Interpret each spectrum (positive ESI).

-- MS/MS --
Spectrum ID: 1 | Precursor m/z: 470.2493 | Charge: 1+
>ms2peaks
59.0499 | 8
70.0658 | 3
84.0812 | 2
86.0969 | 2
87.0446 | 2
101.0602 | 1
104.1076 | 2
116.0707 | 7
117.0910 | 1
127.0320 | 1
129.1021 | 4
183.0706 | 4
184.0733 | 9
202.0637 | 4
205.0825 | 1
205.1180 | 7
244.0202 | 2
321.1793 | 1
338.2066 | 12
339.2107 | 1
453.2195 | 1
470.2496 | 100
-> By mass alone: 129.1021 C6H13N2O+, 116.0707 C5H10NO2+, 87.0446 C4H7O2+, 84.0812 C5H10N+, 70.0658 C4H8N+. No confident formula. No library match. Observed at 101 s.

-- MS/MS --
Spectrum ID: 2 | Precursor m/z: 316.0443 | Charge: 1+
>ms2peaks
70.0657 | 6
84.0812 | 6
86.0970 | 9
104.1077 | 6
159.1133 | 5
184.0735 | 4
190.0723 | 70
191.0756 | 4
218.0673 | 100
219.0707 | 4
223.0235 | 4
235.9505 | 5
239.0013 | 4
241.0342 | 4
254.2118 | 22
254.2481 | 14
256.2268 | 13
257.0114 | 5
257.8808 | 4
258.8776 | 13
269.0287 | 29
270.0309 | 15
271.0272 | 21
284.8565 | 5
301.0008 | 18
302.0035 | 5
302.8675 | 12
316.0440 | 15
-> Precursor loses H3PO4 to 218.0673. By mass alone: 104.1077 C5H14NO+, 86.0970 C5H12N+, 84.0812 C5H10N+, 70.0657 C4H8N+. No confident formula. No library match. Observed at 102 s.

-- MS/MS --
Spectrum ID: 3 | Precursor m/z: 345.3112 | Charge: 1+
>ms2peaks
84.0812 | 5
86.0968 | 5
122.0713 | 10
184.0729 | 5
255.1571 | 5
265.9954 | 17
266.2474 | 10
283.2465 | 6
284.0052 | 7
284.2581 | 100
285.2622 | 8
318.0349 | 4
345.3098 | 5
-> Tentative composition C19H41N2O3+. This scan alone may not settle the call. Observed at 103 s.

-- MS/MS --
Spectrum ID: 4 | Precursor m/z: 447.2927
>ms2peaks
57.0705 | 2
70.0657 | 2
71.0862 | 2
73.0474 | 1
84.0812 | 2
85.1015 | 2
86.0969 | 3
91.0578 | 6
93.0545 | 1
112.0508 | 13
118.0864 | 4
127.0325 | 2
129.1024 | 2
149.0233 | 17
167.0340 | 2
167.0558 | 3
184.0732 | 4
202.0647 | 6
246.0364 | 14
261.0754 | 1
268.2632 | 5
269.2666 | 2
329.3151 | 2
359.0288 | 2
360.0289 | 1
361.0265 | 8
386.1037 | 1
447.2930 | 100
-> By mass alone: 118.0864 C5H12NO2+, 112.0508 C4H6N3O+, 86.0969 C5H12N+, 71.0862 C5H11+, 57.0705 C4H9+. No confident formula. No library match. Observed at 103 s.

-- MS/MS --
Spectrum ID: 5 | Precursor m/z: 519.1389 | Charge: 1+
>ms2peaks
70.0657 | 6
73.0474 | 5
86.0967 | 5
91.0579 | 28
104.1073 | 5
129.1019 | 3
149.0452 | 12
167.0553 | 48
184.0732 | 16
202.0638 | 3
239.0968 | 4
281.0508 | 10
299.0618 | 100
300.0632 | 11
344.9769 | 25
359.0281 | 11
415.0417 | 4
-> Likely siloxane background ion. Observed at 103 s.

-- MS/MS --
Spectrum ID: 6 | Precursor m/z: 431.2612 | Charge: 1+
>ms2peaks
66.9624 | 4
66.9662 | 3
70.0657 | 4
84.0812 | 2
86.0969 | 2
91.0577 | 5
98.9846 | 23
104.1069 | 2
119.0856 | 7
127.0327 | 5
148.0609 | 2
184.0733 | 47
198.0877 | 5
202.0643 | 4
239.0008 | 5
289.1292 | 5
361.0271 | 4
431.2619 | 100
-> By mass alone: 119.0856 C9H11+, 70.0657 C4H8N+. No confident formula. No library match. Observed at 103 s.

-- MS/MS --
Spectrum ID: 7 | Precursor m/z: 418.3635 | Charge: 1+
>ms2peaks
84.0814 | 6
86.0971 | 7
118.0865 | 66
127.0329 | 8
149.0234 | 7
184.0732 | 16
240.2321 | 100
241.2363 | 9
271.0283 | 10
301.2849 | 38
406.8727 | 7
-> Ranked ion formulas (unconfirmed): C22H48N3O4+ 0.52. Assuming C22H48N3O4+: peaks explained: 301.2849 C17H37N2O2+, 240.2321 C15H30NO+, 118.0865 C5H12NO2+. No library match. Observed at 104 s.

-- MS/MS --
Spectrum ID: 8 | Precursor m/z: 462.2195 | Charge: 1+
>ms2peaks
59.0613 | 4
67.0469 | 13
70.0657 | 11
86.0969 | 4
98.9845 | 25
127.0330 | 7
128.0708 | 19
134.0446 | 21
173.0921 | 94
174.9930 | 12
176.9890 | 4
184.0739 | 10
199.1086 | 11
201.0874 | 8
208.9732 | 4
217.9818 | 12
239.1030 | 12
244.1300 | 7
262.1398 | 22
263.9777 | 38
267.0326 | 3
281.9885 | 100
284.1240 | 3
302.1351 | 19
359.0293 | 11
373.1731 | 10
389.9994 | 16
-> Assigned ions: 262.1398 C10H20N3O5+, 173.0921 C7H13N2O3+, 134.0446 C4H8NO4+. Likely formula C18H31N5O9 ([M+H]+, ion C18H32N5O9+). Class: Carboxylic acids and derivatives. Observed at 104 s.
Chance of each structure for C18H31N5O9 [M+H]+: Ala-gamma-Glu-meso-Dap-Ala, CC(N)C(=O)NC(CCC(=O)NC(CCCC(N)C(=O)O)C(=O)NC(C)C(=O)O)C(=O)O (0.49); other (0.51)

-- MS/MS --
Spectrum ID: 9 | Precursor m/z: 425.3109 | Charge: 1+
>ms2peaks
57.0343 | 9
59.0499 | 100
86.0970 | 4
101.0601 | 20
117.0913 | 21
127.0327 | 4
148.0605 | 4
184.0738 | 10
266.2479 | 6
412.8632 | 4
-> Peaks explained: 117.0913 C6H13O2+, 101.0601 C5H9O2+, 59.0499 C3H7O+. [M+H]+ of C21H44O8, probably PPG (7), CC(O)COC(C)COC(C)COC(C)COC(C)COC(C)COC(C)CO. Class: Organooxygen compounds. Observed at 105 s.
Chance of each structure for C21H44O8 [M+H]+: PPG (7), CC(O)COC(C)COC(C)COC(C)COC(C)COC(C)COC(C)CO (0.71); other (0.29)

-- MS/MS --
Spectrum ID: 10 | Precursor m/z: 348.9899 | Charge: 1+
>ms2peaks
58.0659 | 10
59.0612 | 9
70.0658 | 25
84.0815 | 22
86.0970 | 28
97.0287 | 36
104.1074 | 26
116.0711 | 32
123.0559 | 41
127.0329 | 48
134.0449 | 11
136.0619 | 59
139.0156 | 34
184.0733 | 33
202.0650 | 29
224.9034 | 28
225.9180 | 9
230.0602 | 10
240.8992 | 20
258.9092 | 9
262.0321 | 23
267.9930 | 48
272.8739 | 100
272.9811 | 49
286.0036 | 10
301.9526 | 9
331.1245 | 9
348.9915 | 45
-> By mass alone: 136.0619 C5H6N5+, 123.0559 C6H7N2O+, 116.0711 C5H10NO2+, 97.0287 C5H5O2+, 86.0970 C5H12N+. No confident formula. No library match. Observed at 106 s.

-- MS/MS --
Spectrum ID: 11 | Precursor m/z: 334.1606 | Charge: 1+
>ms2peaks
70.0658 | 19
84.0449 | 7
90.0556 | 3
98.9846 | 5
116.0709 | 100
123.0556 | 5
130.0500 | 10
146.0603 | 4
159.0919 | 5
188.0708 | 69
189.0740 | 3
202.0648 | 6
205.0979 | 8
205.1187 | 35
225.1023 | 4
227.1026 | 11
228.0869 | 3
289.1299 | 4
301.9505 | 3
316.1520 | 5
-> Precursor loses C5H7NO3 to 205.1187. Peaks explained: 227.1026 C10H15N2O4+, 205.1187 C8H17N2O4+, 188.0708 C11H10NO2+, 130.0500 C5H8NO3+, 116.0709 C5H10NO2+, 70.0658 C4H8N+. Tentative composition C13H24N3O7+. Observed at 106 s.

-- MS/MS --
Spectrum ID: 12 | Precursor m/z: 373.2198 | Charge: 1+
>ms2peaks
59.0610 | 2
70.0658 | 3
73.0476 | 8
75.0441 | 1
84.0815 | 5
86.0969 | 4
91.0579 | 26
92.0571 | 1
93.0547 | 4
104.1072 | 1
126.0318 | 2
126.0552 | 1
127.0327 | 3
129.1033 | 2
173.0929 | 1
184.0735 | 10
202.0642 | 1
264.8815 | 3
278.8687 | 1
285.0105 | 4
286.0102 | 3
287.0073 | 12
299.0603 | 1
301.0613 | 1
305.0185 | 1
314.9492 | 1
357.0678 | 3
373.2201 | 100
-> By mass alone: 93.0547 C3H9O3+, 86.0969 C5H12N+, 84.0815 C5H10N+, 70.0658 C4H8N+, 59.0610 C2H7N2+. No confident formula. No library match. Observed at 106 s.

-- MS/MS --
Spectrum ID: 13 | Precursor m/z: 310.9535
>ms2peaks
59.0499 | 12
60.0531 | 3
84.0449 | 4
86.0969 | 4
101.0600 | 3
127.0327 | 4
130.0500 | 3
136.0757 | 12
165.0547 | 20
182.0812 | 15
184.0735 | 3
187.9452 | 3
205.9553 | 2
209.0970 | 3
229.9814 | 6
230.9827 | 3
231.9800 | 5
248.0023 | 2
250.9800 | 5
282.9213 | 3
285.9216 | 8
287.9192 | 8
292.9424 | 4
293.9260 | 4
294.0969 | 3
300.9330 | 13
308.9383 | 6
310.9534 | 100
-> By mass alone: 101.0600 C5H9O2+, 86.0969 C5H12N+, 84.0449 C4H6NO+. No confident formula. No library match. Observed at 106 s.

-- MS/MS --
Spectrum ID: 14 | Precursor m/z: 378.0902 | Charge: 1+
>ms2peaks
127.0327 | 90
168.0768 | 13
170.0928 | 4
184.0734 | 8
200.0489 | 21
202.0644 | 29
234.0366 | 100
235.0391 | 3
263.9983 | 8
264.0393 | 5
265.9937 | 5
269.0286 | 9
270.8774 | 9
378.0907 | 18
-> Fragment formulas: 234.0366 C7H12N3O2S2+, 127.0327 C5H7N2S+. Likely formula C12H19N5O5S2 ([M+H]+, ion C12H20N5O5S2+). Observed at 107 s.
Chance of each structure for C12H19N5O5S2 [M+H]+: Cn1cnc(SSCC(N)C(=O)NCC(=O)O)c1CC(N)C(=O)O (in silico) (0.16); other (0.84)

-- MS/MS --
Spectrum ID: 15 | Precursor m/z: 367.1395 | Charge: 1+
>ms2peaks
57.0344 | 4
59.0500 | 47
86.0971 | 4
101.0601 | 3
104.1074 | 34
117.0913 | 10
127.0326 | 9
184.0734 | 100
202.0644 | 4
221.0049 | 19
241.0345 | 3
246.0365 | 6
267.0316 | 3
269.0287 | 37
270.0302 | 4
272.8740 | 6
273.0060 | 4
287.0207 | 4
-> The ion at 184.0734 would be the monomer if this is a proton-bound dimer. By mass alone: 117.0913 C6H13O2+, 104.1074 C5H14NO+. No confident formula. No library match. Observed at 107 s.

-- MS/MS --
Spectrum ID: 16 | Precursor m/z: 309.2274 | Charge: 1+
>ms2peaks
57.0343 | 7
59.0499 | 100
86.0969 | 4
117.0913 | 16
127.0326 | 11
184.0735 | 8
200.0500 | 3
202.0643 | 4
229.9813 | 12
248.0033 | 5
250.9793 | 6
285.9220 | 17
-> Likely formula C15H32O6 ([M+H]+, ion C15H33O6+). Class: Organooxygen compounds. This scan alone may not settle the call. Observed at 107 s.

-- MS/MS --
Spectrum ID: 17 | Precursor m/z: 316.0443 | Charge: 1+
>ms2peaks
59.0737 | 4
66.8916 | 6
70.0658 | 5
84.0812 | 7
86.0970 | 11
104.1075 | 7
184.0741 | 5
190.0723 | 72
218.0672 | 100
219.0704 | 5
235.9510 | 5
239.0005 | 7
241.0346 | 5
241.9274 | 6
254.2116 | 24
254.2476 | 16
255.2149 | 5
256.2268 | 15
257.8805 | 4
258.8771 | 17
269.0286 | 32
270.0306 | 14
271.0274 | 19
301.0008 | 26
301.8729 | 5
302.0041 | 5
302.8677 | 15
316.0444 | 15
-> Precursor loses H3PO4 to 218.0672. By mass alone: 104.1075 C5H14NO+, 86.0970 C5H12N+, 84.0812 C5H10N+. No confident formula. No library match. Observed at 108 s.

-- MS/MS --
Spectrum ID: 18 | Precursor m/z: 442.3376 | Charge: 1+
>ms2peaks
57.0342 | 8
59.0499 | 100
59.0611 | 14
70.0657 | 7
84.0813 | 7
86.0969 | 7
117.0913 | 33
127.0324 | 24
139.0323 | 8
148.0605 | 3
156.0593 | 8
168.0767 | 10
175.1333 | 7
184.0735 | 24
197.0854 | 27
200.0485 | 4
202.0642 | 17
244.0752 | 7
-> Fragments: 117.0913 C6H13O2+, 59.0499 C3H7O+, 57.0342 C3H5O+. [M+NH4]+ of C21H44O8, probably PPG (7), CC(O)COC(C)COC(C)COC(C)COC(C)COC(C)COC(C)CO. Class: Organooxygen compounds. Observed at 108 s.
Chance of each structure for C21H44O8 [M+NH4]+: PPG (7), CC(O)COC(C)COC(C)COC(C)COC(C)COC(C)COC(C)CO (0.84); other (0.16)

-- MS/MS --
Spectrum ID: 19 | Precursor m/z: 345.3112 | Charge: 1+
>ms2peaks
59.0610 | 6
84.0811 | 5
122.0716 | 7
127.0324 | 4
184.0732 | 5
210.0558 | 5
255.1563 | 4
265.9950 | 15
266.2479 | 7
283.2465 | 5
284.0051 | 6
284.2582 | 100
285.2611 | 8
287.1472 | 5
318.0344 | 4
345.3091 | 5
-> Tentative composition C19H41N2O3+. This scan alone may not settle the call. Observed at 108 s.

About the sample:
Sample origin: Bathymodiolus childressi
MS platform: Q Exactive
Preparation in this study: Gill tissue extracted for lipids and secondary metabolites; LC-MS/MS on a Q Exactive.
Material: gill tissue
Title: Bathymodiolus comp
Accession: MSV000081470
